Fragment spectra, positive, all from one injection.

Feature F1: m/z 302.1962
57.0697 2; 58.0649 3; 62.0599 2; 70.0648 3; 81.0696 4 <C6H9+>; 84.0804 5 <C5H10N+ tetrahydropyridinium (piperidine type)>; 85.0645 8 <C5H9O+>; 99.0438 2; 101.0593 2; 102.0910 9 <C5H12NO+>; 123.1165 7 <C9H15+>; 145.0492 21 <C6H9O4+ (piece *CCOC(=O)CCC(=O)O)>; 157.0758 2; 160.1120 3; 162.0758 26 <C6H12NO4+>; 202.1070 85 <C9H16NO4+>; 203.0812 6; 246.1331 2; 284.1487 2; 302.1957 100 <C15H28NO5+ (precursor)>
Annotation?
Likely CC1(C)CC(O)CC(C)(C)N1CCOC(=O)CCC(=O)O (C15H27NO5, [M+H]+). RT 104 s.
Ranked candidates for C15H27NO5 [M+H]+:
CC1(C)CC(O)CC(C)(C)N1CCOC(=O)CCC(=O)O 0.72
none of these 0.28

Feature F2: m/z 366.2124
75.0438 5 <C3H7O2+>; 83.0488 13 <C5H7O+>; 85.0281 13 <C4H5O2+>; 87.0437 5 <C4H7O2+>; 88.0754 20 <C4H10NO+>; 98.0597 8 <C5H8NO+>; 98.0961 16 <C6H12N+>; 99.0437 7 <C5H7O2+>; 101.0594 6 <C5H9O2+>; 102.0547 5 <C4H8NO2+>; 111.0438 11 <C6H7O2+>; 112.0754 10 <C6H10NO+>; 113.0593 5 <C6H9O2+>; 126.0547 8 <C6H8NO2+>; 129.0544 13 <C6H9O3+>; 130.0860 9 <C6H12NO2+>; 132.1017 20 <C6H14NO2+>; 138.0547 9 <C7H8NO2+>; 156.1017 21 <C8H14NO2+>; 168.0654 6 <C8H10NO3+>; 170.0811 7 <C8H12NO3+>; 174.1122 29 <C8H16NO3+>; 188.1278 28 <C9H18NO3+>; 204.0864 5 <C8H14NO5+>; 334.1489 7; 348.1203 5; 349.1032 8; 366.2123 100 <C16H32NO8+ (precursor)>
Best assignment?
C16H32NO8+; most likely C16H31NO8 as [M+H]+. No structure assigned. RT 105 s.

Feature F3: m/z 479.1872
84.0442 3; 96.0443 2; 98.0599 4; 126.0548 25 <C6H8NO2+>; 138.0549 100 <C7H8NO2+>; 144.0654 21 <C6H10NO3+>; 168.0654 42 <C8H10NO3+>; 186.0759 45 <C8H12NO4+>; 204.0865 95 <C8H14NO5+>; 276.1076 5 <C11H18NO7+>
What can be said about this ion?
Likely (NAG)(NAM)-None, CC(=O)NC1C(OC2C(CO)OC(O)C(NC(C)=O)C2OC(C)C(=O)O)OC(CO)C(O)C1O or a close isomer (C19H32N2O13, [M+H-H2O]+). Likely class: Organooxygen compounds. RT 105 s.
Ranked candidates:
(NAG)(NAM)-None, CC(=O)NC1C(OC2C(CO)OC(O)C(NC(C)=O)C2OC(C)C(=O)O)OC(CO)C(O)C1O as [M+H-H2O]+ 0.48
(NAG)(anNAM)-None, CC(=O)NC1C(OC2C3COC(O3)C(NC(C)=O)C2OC(C)C(=O)O)OC(CO)C(O)C1O as [M+H]+ 0.07
beta-MurNAc-(1->4)-GlcpNAc, CC(=O)NC1C(O)OC(CO)C(OC2OC(CO)C(O)C(OC(C)C(=O)O)C2NC(C)=O)C1O as [M+H-H2O]+ 0.07
CC(=O)NC1C(OC(=O)C(C)OC2C(O)C(CO)OC(O)C2NC(C)=O)OC(CO)C(O)C1O as [M+H-H2O]+ 0.03
none of these 0.35

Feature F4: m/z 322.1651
74.0597 1 <C3H8NO+>; 84.0440 1 <C4H6NO+>; 84.0804 1 <C5H10N+>; 97.0281 2 <C5H5O2+>; 101.0594 2 <C5H9O2+>; 110.0597 2 <C6H8NO+>; 111.0438 2 <C6H7O2+>; 128.0703 2 <C6H10NO2+>; 130.0859 2 <C6H12NO2+>; 134.0597 1 <C8H8NO+>; 135.0438 2 <C8H7O2+>; 152.0703 3 <C8H10NO2+>; 162.1122 2 <C7H16NO3+>; 168.0653 2 <C8H10NO3+>; 178.0859 2 <C10H12NO2+>; 194.0810 2 <C10H12NO3+>; 212.0915 1 <C10H14NO4+>; 276.1226 1 <C15H18NO4+ loss of C2H6O>; 276.1593 1 <C16H22NO3+ loss of CH2O2>; 277.1181 2; 290.1226 2; 304.0792 2; 304.1174 2; 304.1332 2; 304.1546 5; 304.1910 2; 305.1129 2; 322.1648 100 <C17H24NO5+ (precursor)>
Which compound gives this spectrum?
Ion formula probably C17H24NO5+. RT 111 s.

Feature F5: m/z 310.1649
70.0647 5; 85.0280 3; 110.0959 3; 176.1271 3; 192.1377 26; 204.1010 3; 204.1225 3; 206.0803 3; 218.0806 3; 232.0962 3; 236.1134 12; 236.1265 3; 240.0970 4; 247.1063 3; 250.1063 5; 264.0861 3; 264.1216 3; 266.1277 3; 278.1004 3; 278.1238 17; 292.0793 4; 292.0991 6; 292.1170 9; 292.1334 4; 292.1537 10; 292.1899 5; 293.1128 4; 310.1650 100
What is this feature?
The ion is C16H24NO5+. Another ion of the same compound would help confirm this. RT 113 s.

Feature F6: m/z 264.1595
83.0489 2 <C5H7O+>; 84.0441 5 <C4H6NO+>; 85.0281 4 <C4H5O2+>; 110.0598 2 <C6H8NO+>; 111.0439 3 <C6H7O2+>; 126.0547 6 <C6H8NO2+>; 127.0388 12 <C6H7O3+>; 138.0548 4 <C7H8NO2+>; 154.0498 2 <C7H8NO3+>; 160.1120 5 <C11H14N+>; 176.0704 2 <C10H10NO2+ loss of C5H12O>; 176.1068 2 <C11H14NO+ loss of C4H8O2>; 178.0861 2 <C10H12NO2+ loss of C5H10O>; 190.0861 3 <C11H12NO2+ loss of C4H10O>; 196.0969 3 <C10H14NO3+ loss of C5H8>; 200.1068 3 <C13H14NO+ loss of C2H8O2>; 203.0938 3; 204.1018 5 <C12H14NO2+ loss of C3H8O>; 218.0811 2; 218.1174 9 <C13H16NO2+ loss of C2H6O>; 219.1129 2; 220.1330 4 <C13H18NO2+ loss of C2H4O>; 228.1015 4; 232.0966 2; 236.1279 3 <C13H18NO3+ loss of C2H4>; 246.1123 27; 246.1488 6 <C15H20NO2+ loss of H2O>; 264.1593 100 <C15H22NO3+ (precursor)>
Annotation?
The ion is C15H22NO3+. RT 113 s.

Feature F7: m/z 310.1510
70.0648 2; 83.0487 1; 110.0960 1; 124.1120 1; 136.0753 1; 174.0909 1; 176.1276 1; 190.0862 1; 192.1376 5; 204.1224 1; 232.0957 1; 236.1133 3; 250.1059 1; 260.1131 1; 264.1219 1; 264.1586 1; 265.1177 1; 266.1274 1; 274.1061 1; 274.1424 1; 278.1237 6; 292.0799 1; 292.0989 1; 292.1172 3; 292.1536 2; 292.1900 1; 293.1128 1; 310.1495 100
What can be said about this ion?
Likely metal adduct ion. RT 113 s.

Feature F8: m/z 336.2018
59.0728 2; 70.0649 2; 71.0489 2; 83.0488 3; 85.0281 2; 88.0754 2; 99.0438 5 <C5H7O2+>; 110.0598 2; 111.0438 2; 126.0547 3; 144.1017 12 <C7H14NO2+>; 160.0967 3; 162.1123 100 <C7H16NO3+>; 174.1123 3; 176.1278 3; 304.1754 36 <C14H26NO6+ loss of CH4O>; 318.1339 2; 318.1483 2; 318.1711 3; 319.0927 2; 319.1288 4; 336.2014 74 <C15H30NO7+ (precursor)>
What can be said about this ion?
C15H30NO7+; most likely C15H29NO7 as [M+H]+. No structure assigned. RT 114 s.

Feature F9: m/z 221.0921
83.0488 4; 84.0441 4 <C4H6NO+>; 84.0521 4; 85.0474 3; 91.0539 3; 94.0648 4 <C6H8N+>; 105.0697 3; 111.0438 6 <C6H7O2+>; 112.0471 5; 129.0737 5; 130.0649 30 <C9H8N+ loss of C2H5NO3>; 132.0441 24 <C8H6NO+ loss of C3H7NO2>; 137.0707 4; 157.0758 17 <C10H9N2+ loss of CH2O2 + H2O>; 158.0598 58 <C10H8NO+ loss of CH5NO2>; 161.0594 3; 161.0707 7 <C9H9N2O+ loss of C2H4O2>; 171.0843 9; 175.0863 100 <C10H11N2O+ loss of CH2O2>; 176.0704 3; 177.1019 5 <C10H13N2O+ loss of CO2>; 179.0812 7 <C9H11N2O2+ loss of C2H2O>; 186.0545 3; 193.0970 3; 203.0812 12 <C11H11N2O2+ loss of H2O>; 203.1176 8; 204.0652 5 <C11H10NO3+ loss of NH3>; 221.0918 42 <C11H13N2O3+ (precursor)>
Best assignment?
[M+H]+ of C11H12N2O3; best candidate, uncertain: Oxindolylalanine, NC(CC1C(=O)Nc2ccccc21)C(=O)O. RT 116 s.
Ranked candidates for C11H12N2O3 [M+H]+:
Oxindolylalanine, NC(CC1C(=O)Nc2ccccc21)C(=O)O 0.61
O=C(O)C1CC2c3ccccc3NOC2N1 0.04
2-(3-amino-2-oxo-3,4-dihydro-1H-quinolin-4-yl)acetic acid, NC1C(=O)Nc2ccccc2C1CC(=O)O 0.04
O=C(O)C1CC2(O)c3ccccc3NC2N1 0.03
none of these 0.28

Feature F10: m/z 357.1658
70.0646 3 <C4H8N+>; 86.0958 2 <C5H12N+>; 138.0543 3 <C7H8NO2+>; 163.0857 2 <C9H11N2O+>; 164.0697 2 <C9H10NO2+>; 184.1071 3; 185.1104 2; 191.0806 2 <C10H11N2O2+>; 195.1121 3 <C10H15N2O2+>; 196.0960 2 <C10H14NO3+>; 209.0912 2 <C10H13N2O3+>; 222.1227 2; 251.1015 4 <C12H15N2O4+>; 265.1173 2 <C13H17N2O4+ loss of C3H8O3>; 279.0963 2 <C13H15N2O5+ loss of C3H10O2>; 279.1335 1 <C14H19N2O4+ loss of C2H6O3>; 282.1194 9 <C13H18N2O5+•>; 283.1275 8 <C13H19N2O5+ loss of C3H6O2>; 289.1168 2 <C15H17N2O4+ loss of CH8O3>; 297.1431 11 <C14H21N2O5+ loss of C2H4O2>; 310.1142 13 <C14H18N2O6+•>; 311.1223 10 <C14H19N2O6+ loss of C2H6O>; 321.1422 2; 325.1494 3; 339.1185 2; 339.1546 4 <C16H23N2O6+ loss of H2O>; 342.1404 4 <C15H22N2O7+•>; 357.1640 100 <C16H25N2O7+ (precursor)>
Annotation?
Ion formula probably C16H25N2O7+. RT 116 s.

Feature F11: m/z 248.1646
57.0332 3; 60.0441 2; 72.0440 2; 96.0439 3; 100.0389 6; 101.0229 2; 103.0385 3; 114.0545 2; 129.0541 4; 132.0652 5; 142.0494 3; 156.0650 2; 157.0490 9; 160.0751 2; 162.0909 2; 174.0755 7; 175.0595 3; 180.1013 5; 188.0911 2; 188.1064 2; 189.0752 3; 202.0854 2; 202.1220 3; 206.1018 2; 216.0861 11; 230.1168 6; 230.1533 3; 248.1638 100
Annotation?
The ion is C15H22NO2+. A better scan would help confirm this. RT 116 s.

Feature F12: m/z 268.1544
70.0647 1 <C4H8N+>; 82.0647 1 <C5H8N+>; 111.0436 1 <C6H7O2+>; 124.0752 1 <C7H10NO+>; 126.0545 1 <C6H8NO2+>; 138.0909 2 <C8H12NO+>; 176.1064 1 <C11H14NO+ loss of C3H8O3>; 180.0650 2 <C9H10NO3+ loss of C5H12O>; 180.1013 2 <C10H14NO2+ loss of C4H8O2>; 190.0490 2; 190.0856 2 <C11H12NO2+ loss of C3H10O2>; 194.1168 4 <C11H16NO2+ loss of C3H6O2>; 204.1009 1 <C12H14NO2+ loss of C2H8O2>; 208.0962 3 <C11H14NO3+ loss of C3H8O>; 208.1324 5 <C12H18NO2+ loss of C2H4O2>; 218.0442 3; 222.0752 2; 222.1118 2 <C12H16NO3+ loss of C2H6O>; 222.1478 3 <C13H20NO2+ loss of CH2O2>; 232.0960 1; 236.0545 3; 236.0906 2; 236.1271 2 <C13H18NO3+ loss of CH4O>; 250.0700 2; 250.1065 5; 250.1429 4 <C14H20NO3+ loss of H2O>; 250.1793 2; 268.1534 100 <C14H22NO4+ (precursor)>
What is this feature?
C14H22NO4+; most likely C14H21NO4 as [M+H]+. No structure assigned. RT 118 s.

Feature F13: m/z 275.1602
69.0696 15 <C5H9+>; 83.0488 6 <C5H7O+>; 84.0441 8 <C4H6NO+>; 86.0961 46 <C5H12N+>; 101.0417 7; 112.0754 6 <C6H10NO+>; 116.0703 12 <C5H10NO2+>; 119.0159 5; 127.0210 7; 139.0863 77 <C7H11N2O+>; 140.0703 20 <C7H10NO2+>; 154.0860 19 <C8H12NO2+>; 162.0758 25 <C6H12NO4+>; 163.0863 16 <C9H11N2O+>; 170.0597 8; 172.0424 33; 181.0968 27 <C9H13N2O2+ loss of C3H10O3>; 183.1127 7 <C9H15N2O2+ loss of C3H8O3>; 201.1233 7 <C9H17N2O3+ loss of C3H6O2>; 213.0655 10; 215.1388 13 <C10H19N2O3+ loss of C2H4O2>; 229.1336 7; 233.1492 16 <C10H21N2O4+ loss of C2H2O>; 257.0554 100; 257.0919 10; 257.1283 10; 258.0788 9; 275.1600 13 <C12H23N2O5+ (precursor)>
Annotation?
C12H23N2O5+; most likely C12H22N2O5 as [M+H]+. No structure assigned. RT 121 s.

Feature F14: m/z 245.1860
69.0696 10 <C5H9+>; 79.0539 6 <C6H7+>; 96.0805 10 <C6H10N+>; 97.0645 3; 114.0911 100 <C6H12NO+ (piece *C(=O)CCCCCN)>; 115.0751 3; 123.0676 4; 132.1017 24 <C6H14NO2+ (piece *NCCCCCC(=O)O)>; 227.1751 13 <C12H23N2O2+ loss of H2O>; 228.1591 61 <C12H22NO3+ loss of NH3>; 245.1857 60 <C12H25N2O3+ (precursor)>
Annotation?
Likely N-(6-aminohexanoyl)-6-aminohexanoic acid, NCCCCCC(=O)NCCCCCC(=O)O (C12H24N2O3, [M+H]+). Likely class: Fatty Acyls. RT 122 s.
Ranked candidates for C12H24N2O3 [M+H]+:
N-(6-aminohexanoyl)-6-aminohexanoic acid, NCCCCCC(=O)NCCCCCC(=O)O 0.74
none of these 0.26

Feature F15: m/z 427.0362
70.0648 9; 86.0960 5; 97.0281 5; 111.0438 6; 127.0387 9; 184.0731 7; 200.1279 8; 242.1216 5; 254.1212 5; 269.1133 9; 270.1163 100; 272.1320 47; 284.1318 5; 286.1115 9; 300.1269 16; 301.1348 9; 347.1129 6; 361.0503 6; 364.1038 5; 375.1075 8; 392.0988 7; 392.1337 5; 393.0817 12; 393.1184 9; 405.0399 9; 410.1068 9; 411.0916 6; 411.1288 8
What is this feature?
Low-mass fragments fit 127.0387 C6H7O3+, 111.0438 C6H7O2+, 70.0648 C4H8N+. No formula scored well. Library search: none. RT 124 s.

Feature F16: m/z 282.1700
74.0231 2 <C2H4NO2+>; 107.0851 1 <C8H11+>; 112.0753 1 <C6H10NO+>; 134.0959 3 <C9H12N+>; 149.0954 1 <C10H13O+>; 151.0748 1 <C9H11O2+>; 176.1062 2 <C11H14NO+>; 178.0854 2 <C10H12NO2+>; 182.1168 2 <C10H16NO2+>; 190.0855 1; 191.1060 1 <C12H15O2+ loss of C3H9NO2>; 194.1168 3 <C11H16NO2+ loss of C4H8O2>; 208.1323 2 <C12H18NO2+ loss of C3H6O2>; 222.1114 1 <C12H16NO3+ loss of C3H8O>; 222.1479 3 <C13H20NO2+ loss of C2H4O2>; 224.0908 3 <C11H14NO4+ loss of C4H10>; 236.0905 2; 236.1271 5 <C13H18NO3+ loss of C2H6O>; 236.1633 1 <C14H22NO2+ loss of CH2O2>; 237.1219 1; 246.1113 1; 246.1477 1 <C15H20NO2+ loss of 2 H2O>; 264.0855 4; 264.1218 5; 264.1401 2; 264.1583 8 <C15H22NO3+ loss of H2O>; 265.1175 1; 282.1689 100 <C15H24NO4+ (precursor)>
What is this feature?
C15H24NO4+; most likely C15H23NO4 as [M+H]+. No structure assigned. RT 125 s.
Ranked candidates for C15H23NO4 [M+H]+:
11-azaartemisinin, CC1CCC2C(C)C(O)=NC3OC4(C)CCC1C32OO4 0.20
CC1CCC2CC(=O)N(C)C3OC4(C)CCC1C23OO4 0.07
ethyl 4-[bis(2-hydroxypropyl)amino]benzoate, CCOC(=O)c1ccc(N(CC(C)O)CC(C)O)cc1 0.06
none of these 0.67

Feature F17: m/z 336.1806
84.0802 1 <C5H10N+>; 86.0959 1 <C5H12N+>; 111.0433 1 <C6H7O2+>; 116.0700 2 <C5H10NO2+>; 124.0752 1 <C7H10NO+>; 138.0543 1 <C7H8NO2+>; 176.0906 1 <C7H14NO4+>; 186.0751 2 <C8H12NO4+>; 190.0856 1 <C11H12NO2+>; 220.0958 1 <C12H14NO3+>; 220.1325 1 <C13H18NO2+>; 230.0801 1; 230.1164 1 <C14H16NO2+>; 273.1221 2; 276.1206 1; 278.1378 1 <C15H20NO4+ loss of C3H6O>; 290.1003 1; 290.1378 1 <C16H20NO4+ loss of C2H6O>; 291.1323 1; 292.1518 1; 292.1890 1 <C17H26NO3+ loss of CO2>; 318.0953 1; 318.1130 2; 318.1332 2; 318.1482 1; 318.1689 3 <C18H24NO4+ loss of H2O>; 319.1275 3; 336.1790 100 <C18H26NO5+ (precursor)>
Best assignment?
C18H26NO5+; most likely C18H25NO5 as [M+H]+. No structure assigned. RT 126 s.

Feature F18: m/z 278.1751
72.0803 2 <C4H10N+>; 110.0597 1 <C6H8NO+>; 114.0906 2 <C6H12NO+>; 126.0908 7 <C7H12NO+>; 160.1113 2 <C11H14N+>; 162.0907 2 <C10H12NO+>; 172.1112 1 <C12H14N+>; 186.0907 1; 190.0856 1 <C11H12NO2+ loss of C5H12O>; 200.1060 1 <C13H14NO+ loss of C3H10O2>; 204.1010 3 <C12H14NO2+ loss of C4H10O>; 214.0854 1; 216.1007 2 <C13H14NO2+ loss of C3H10O>; 217.0726 2; 218.0800 1; 218.1166 4 <C13H16NO2+ loss of C3H8O>; 232.0956 5; 232.1322 2 <C14H18NO2+ loss of C2H6O>; 233.1273 2; 234.1106 1; 234.1478 1 <C14H20NO2+ loss of C2H4O>; 246.1117 2; 260.0905 7; 260.1269 6; 260.1393 1 <C16H20O3+•>; 260.1633 2 <C16H22NO2+ loss of H2O>; 261.1224 2; 278.1739 100 <C16H24NO3+ (precursor)>
Identity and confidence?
Ion formula probably C16H24NO3+. RT 127 s.

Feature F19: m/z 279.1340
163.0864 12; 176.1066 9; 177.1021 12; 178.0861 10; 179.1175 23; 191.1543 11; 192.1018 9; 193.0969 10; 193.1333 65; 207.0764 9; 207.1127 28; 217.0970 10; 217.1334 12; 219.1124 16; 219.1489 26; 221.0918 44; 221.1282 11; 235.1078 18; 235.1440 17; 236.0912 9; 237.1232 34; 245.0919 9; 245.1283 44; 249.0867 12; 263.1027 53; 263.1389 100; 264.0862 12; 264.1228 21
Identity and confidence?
Likely calcium adduct ion: CaC8H23N4O4+. RT 127 s.

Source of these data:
Acquired on: Orbitrap Fusion Lumos
Run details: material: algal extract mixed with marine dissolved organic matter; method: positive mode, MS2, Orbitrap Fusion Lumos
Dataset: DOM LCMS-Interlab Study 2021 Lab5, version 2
